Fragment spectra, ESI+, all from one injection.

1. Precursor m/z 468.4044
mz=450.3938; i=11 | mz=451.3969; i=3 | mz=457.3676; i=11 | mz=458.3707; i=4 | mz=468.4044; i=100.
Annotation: Tentative composition C28H54NO4+. This scan alone may not settle the call.

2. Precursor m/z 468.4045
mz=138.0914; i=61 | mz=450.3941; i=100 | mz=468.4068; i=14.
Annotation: Composition C28H54NO4+; not identified further. Estimated probability 0.95.
Peak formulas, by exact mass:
138.0914: C8H12NO+
450.3941: C28H52NO3+ loss of H2O
468.4068: C28H54NO4+ (precursor)

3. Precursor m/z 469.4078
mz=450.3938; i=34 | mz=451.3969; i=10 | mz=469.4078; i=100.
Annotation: Composition C28H54NO4+; not identified further. The selected precursor is its M+1 isotope peak. Estimated probability 0.93.
